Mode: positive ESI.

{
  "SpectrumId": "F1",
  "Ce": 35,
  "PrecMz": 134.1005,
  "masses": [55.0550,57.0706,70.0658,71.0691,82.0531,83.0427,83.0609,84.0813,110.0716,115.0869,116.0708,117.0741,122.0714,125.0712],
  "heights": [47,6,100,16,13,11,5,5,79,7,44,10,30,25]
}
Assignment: Likely Ornithine, NCCCC(N)C(=O)O (C5H12N2O2, [M+H]+). What was isolated is the M+1 isotope of that ion. The spectrum may be mixed. RT = 15.3 min

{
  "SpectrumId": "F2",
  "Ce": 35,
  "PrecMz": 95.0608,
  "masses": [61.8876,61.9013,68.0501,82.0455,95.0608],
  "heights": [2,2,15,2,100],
  "label": ["","","C4H6N+ loss of HCN","","precursor"]
}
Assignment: Ion formula probably C5H7N2+. RT = 15.1 min.
Possible structures for C5H6N2 [M+H]+ (probability): 2-methylpyrazine, Cc1cnccn1: 34% | something else: 66%

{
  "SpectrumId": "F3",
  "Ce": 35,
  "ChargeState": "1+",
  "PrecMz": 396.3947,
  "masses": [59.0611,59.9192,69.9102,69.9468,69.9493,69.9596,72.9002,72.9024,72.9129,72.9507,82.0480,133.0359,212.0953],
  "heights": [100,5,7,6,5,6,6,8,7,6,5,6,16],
  "label": ["C2H7N2+","","","","","","","","","","","",""]
}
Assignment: Ion formula probably C24H50N3O+. Another ion of the same compound would help confirm this. RT = 14.8 min

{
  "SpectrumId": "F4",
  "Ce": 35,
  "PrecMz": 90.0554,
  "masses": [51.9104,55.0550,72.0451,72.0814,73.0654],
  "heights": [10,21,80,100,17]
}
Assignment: C3H8NO2+; most likely C3H7NO2 as [M+H]+. No structure assigned. RT = 15.1 min

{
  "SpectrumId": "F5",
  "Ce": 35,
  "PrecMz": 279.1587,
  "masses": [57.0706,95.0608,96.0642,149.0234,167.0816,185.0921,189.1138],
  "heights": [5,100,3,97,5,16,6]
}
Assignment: C16H23O4+; most likely C16H22O4 as [M+H]+. No structure assigned. The spectrum may be mixed. RT = 14.8 min

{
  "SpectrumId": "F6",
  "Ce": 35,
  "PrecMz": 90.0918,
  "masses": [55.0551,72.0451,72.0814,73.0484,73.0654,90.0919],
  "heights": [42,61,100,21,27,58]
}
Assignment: Mass differences fit NH3 to 73.0654, H2O to 72.0814, H2O + NH3 to 55.0551. By mass alone: 73.0654 C4H9O+, 72.0814 C4H10N+. No confident formula. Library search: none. RT = 15.2 min

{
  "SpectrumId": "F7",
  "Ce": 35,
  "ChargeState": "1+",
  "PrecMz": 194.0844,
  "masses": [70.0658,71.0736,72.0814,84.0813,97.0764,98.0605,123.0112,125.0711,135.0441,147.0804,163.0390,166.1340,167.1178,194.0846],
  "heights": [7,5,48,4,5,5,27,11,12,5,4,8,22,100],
  "label": ["C4H8N+","","C4H10N+","C5H10N+","","C5H8NO+ loss of C2H8O2S","C3H7O3S+ loss of C4H9N","","","","","","","precursor"]
}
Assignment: Ion formula probably C7H16NO3S+. RT = 15.0 min.
Possible structures (probability): 3-[2-hydroxypropyl(methyl)amino]propane-1-sulfonic acid, CC(O)CN(C)CCCS(=O)(=O)O as [M+H-H2O]+: 15% | C=C[N+](C)(C)CCCS(=O)(=O)O as [M]+ (in silico): 12% | C[N+](C)(CCO)CCCS(=O)(=O)[O-] as [M+H-H2O]+: 5% | something else: 68%

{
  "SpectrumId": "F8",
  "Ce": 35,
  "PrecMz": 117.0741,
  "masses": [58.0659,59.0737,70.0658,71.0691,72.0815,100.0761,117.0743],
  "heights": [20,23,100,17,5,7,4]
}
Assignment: Likely Proline, O=C(O)C1CCCN1 (C5H9NO2, [M+H]+). What was isolated is the M+1 isotope of that ion. RT = 14.9 min

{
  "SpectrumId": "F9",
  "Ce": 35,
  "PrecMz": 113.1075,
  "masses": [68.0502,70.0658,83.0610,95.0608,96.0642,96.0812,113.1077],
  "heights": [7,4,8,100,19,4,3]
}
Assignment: C6H13N2+; most likely C6H12N2 as [M+H]+. No structure assigned. Much of the strong signal is not assigned to this ion. The spectrum may be mixed. RT = 15.1 min

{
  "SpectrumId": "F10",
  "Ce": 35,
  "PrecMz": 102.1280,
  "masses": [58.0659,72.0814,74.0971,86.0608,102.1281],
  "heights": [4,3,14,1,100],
  "label": ["C3H8N+ loss of C3H8","C4H10N+ loss of C2H6","C4H12N+ loss of C2H4","","precursor"]
}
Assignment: Tentatively Triethylamine, CCN(CC)CC (C6H15N, [M+H]+). Likely class: Organonitrogen compounds. RT = 15.1 min.
Possible structures for C6H15N [M+H]+ (probability): Triethylamine, CCN(CC)CC: 55% | something else: 45%

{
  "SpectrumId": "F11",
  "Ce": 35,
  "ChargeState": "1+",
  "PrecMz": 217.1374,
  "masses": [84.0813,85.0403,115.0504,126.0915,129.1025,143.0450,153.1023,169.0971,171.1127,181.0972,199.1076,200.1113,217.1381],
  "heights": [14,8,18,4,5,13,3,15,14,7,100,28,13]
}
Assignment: The ion is C9H18N3O3+. What was isolated is the M+1 isotope of that ion. RT = 15.1 min

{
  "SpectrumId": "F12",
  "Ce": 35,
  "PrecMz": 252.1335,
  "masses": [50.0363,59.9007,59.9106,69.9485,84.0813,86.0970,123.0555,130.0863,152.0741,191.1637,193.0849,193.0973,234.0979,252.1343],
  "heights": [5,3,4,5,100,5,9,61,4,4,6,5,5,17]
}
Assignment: By mass alone: 130.0863 C6H12NO2+, 123.0555 C6H7N2O+, 84.0813 C5H10N+. Possible markers: 84.0813 (lysine or pipecolate immonium). No confident formula. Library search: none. RT = 15.0 min

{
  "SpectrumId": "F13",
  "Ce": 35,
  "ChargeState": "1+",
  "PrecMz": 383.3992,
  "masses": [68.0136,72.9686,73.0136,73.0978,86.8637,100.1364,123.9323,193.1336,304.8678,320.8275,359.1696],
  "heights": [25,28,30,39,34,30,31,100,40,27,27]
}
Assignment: Ion formula probably C24H51N2O+. Another ion of the same compound would help confirm this. Much of the strong signal is not assigned to this ion. RT = 15.3 min

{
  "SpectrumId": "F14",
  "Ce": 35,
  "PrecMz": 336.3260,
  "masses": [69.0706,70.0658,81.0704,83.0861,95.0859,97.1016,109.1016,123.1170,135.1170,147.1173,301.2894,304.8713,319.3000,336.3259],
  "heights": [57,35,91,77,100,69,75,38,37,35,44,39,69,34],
  "label": ["C5H9+","C4H8N+","C6H9+","C6H11+","C7H11+","C7H13+","C8H13+","C9H15+","C10H15+","C11H15+","C22H37+ loss of H2O + NH3","","C22H39O+ loss of NH3","precursor"]
}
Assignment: The ion is C22H42NO+. RT = 15.1 min

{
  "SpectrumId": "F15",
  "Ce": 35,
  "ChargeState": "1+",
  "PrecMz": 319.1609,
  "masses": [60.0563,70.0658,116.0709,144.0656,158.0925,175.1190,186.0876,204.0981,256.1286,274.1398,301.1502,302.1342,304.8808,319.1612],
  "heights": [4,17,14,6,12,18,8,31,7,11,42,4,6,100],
  "label": ["","C4H8N+","C5H10NO2+","C6H10NO3+","C6H12N3O2+","C6H15N4O2+","C7H12N3O3+","C7H14N3O4+","","C11H20N3O5+ loss of CH3NO","","","","precursor"]
}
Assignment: C12H23N4O6+; most likely C12H22N4O6 as [M+H]+. No structure assigned. Likely class: Carboxylic acids and derivatives. RT = 15.2 min.
Possible structures for C12H22N4O6 [M+H]+ (probability): Imidazolone A, NC(CCCN=C1NC(=O)C(CC(O)C(O)CO)N1)C(=O)O: 32% | NC1=NC(CC(O)C(O)CO)C(=O)N1CCCC(N)C(=O)O: 9% | N=C1NC(=O)C(CC(O)C(O)CO)N1CCCC(N)C(=O)O: 7% | CC1(O)NC(=NCCCC(N)C(=O)O)NC(C)(C(=O)O)C1O: 4% | something else: 48%

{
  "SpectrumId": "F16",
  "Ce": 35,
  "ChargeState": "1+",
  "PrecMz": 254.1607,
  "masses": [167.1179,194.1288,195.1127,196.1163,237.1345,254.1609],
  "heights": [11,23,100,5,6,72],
  "label": ["C9H15N2O+ loss of C2H5N3O","C10H16N3O+ loss of CH4N2O","C10H15N2O2+ loss of CH5N3","","C11H17N4O2+ loss of NH3","precursor"]
}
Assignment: Tentatively Verpacamide A, NC(N)=NCCCC1NC(=O)C2CCCN2C1=O or a related isomer (C11H19N5O2, [M+H]+). RT = 15.0 min.
Possible structures for C11H19N5O2 [M+H]+ (probability): Verpacamide A, NC(N)=NCCCC1NC(=O)C2CCCN2C1=O: 60% | something else: 40%

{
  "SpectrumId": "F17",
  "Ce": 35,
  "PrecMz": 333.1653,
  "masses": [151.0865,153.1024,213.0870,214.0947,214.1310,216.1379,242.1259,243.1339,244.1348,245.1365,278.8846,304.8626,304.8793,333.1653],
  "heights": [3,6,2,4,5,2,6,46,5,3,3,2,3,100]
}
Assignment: Mass differences fit C6H12O6 to 153.1024. Formula candidates: C14H25N2O7+, score 0.68. Top candidate: [M+H]+ of C14H24N2O7. Under C14H25N2O7+: assigned ions: 243.1339 C11H19N2O4+, 153.1024 C8H13N2O+, 151.0865 C8H11N2O+. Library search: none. RT = 15.2 min

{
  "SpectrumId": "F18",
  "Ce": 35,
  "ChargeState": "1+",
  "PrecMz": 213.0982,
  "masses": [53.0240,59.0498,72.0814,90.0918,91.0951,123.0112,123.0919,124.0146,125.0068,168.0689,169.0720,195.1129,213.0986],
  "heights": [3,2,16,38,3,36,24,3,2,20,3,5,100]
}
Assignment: The ion is C7H18NO4S+. What was isolated is the M+1 isotope of that ion. RT = 14.8 min

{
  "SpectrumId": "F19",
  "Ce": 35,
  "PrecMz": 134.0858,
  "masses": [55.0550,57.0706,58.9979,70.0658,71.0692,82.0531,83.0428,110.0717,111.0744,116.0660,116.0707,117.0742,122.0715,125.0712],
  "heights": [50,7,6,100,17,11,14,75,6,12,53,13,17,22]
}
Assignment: By mass alone: 57.0706 C4H9+. No confident formula. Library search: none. The spectrum may be mixed. RT = 15.3 min

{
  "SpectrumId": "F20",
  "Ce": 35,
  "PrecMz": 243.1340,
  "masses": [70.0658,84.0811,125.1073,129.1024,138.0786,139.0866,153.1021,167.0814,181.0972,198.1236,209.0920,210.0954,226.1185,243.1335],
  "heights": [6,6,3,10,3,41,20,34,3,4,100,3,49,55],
  "label": ["C4H8N+","C5H10N+","","C6H13N2O+","","C7H11N2O+","C8H13N2O+ loss of C3H6O3","C8H11N2O2+ loss of C3H8O2","","","C10H13N2O3+ loss of CH6O","","","precursor"]
}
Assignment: Ion formula probably C11H19N2O4+. The spectrum may be mixed. RT = 14.9 min

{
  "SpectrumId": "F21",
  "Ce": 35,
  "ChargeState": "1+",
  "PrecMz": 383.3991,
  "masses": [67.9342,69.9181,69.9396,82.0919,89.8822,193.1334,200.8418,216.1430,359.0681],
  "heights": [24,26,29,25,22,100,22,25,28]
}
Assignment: Ion formula probably C24H51N2O+. Another ion of the same compound would help confirm this. Much of the strong signal is not assigned to this ion. RT = 15.0 min

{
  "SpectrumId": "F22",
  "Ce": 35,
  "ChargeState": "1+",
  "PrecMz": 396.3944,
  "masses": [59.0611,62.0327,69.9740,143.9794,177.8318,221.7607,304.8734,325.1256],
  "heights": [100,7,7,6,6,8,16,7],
  "label": ["C2H7N2+","","","","","","",""]
}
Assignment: Ion formula probably C24H50N3O+. Another ion of the same compound would help confirm this. RT = 15.2 min

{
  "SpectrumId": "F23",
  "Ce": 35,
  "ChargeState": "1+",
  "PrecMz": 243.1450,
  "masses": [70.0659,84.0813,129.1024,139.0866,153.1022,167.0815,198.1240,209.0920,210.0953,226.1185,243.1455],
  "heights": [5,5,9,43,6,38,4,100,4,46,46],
  "label": ["C4H8N+","C5H10N+","C6H13N2O+","C7H11N2O+","C8H13N2O+ loss of C2H6N2O2","C8H11N2O2+ loss of C2H8N2O","C9H16N3O2+ loss of CH3NO","","","C10H16N3O3+ loss of NH3","precursor"]
}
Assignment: The ion is C10H19N4O3+. Likely class: Carboxylic acids and derivatives. RT = 15.1 min.
Possible structures for C10H18N4O3 [M+H]+ (probability): 2-amino-N-(2-oxoazepan-3-yl)butanediamide, NC(=O)CC(N)C(=O)NC1CCCCNC1=O: 29% | 2-[5-(4-aminobutyl)-3,6-dioxopiperazin-2-yl]acetamide, NCCCCC1NC(=O)C(CC(N)=O)NC1=O (in silico): 3% | something else: 68%

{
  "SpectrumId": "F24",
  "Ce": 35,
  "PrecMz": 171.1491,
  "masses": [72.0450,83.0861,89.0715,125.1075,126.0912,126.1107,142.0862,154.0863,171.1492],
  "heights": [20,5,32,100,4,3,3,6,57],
  "label": ["C3H6NO+ loss of C6H13N","C6H11+ loss of C3H8N2O","C3H9N2O+ loss of C6H10","C7H13N2+ loss of C2H6O","C7H12NO+ loss of C2H7N","","","","precursor"]
}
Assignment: C9H19N2O+; most likely C9H18N2O as [M+H]+. No structure assigned. The spectrum may be mixed. RT = 15.3 min

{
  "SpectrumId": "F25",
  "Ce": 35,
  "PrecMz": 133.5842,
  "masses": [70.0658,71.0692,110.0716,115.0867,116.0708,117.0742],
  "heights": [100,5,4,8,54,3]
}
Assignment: No confident formula. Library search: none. The spectrum may be mixed. RT = 15.0 min

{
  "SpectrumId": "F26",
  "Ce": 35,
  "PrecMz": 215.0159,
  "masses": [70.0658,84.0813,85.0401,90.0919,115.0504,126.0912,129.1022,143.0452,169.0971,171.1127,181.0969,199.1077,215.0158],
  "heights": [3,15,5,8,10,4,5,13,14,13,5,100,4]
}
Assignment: No confident formula. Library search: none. RT = 15.0 min

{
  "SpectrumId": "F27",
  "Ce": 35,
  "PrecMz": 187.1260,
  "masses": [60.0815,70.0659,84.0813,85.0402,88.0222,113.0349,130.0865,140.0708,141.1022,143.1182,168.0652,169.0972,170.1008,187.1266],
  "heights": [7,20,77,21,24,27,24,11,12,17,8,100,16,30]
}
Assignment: By mass alone: 84.0813 C5H10N+. Possible markers: 84.0813 (lysine or pipecolate immonium). No confident formula. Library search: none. RT = 15.0 min

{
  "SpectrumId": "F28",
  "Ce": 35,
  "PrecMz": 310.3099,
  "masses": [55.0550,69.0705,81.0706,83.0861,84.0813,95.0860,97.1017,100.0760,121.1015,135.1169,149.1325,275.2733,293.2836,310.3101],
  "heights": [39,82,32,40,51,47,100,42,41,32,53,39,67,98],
  "label": ["C4H7+","C5H9+","C6H9+","C6H11+","C5H10N+","C7H11+","C7H13+","C5H10NO+","C9H13+","C10H15+","C11H17+","C20H35+ loss of H2O + NH3","C20H37O+ loss of NH3","precursor"]
}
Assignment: C20H40NO+; most likely C20H39NO as [M+H]+. No structure assigned. RT = 15.3 min

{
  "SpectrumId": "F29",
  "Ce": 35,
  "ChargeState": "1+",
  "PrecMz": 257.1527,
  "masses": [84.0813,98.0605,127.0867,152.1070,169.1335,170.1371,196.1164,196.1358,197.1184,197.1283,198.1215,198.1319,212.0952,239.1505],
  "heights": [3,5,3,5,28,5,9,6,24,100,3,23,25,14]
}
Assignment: Mass differences fit C2H7N to 212.0952. No confident formula. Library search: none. RT = 14.9 min

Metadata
Organism: Bacteroides fragilis
Acquired on: Thermo Q-Exactive HF
Preparation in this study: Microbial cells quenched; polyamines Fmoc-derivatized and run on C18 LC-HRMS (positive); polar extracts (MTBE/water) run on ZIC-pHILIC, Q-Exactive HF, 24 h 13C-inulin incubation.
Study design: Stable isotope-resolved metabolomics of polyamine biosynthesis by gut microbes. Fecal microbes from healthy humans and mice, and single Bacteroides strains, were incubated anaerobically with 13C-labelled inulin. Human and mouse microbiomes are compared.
Strain: ATCC 25285
Time: 24 h
Material: microbial cells
Method: HILIC-HRMS
Treatment: 13C-labelled inulin tracer
Project: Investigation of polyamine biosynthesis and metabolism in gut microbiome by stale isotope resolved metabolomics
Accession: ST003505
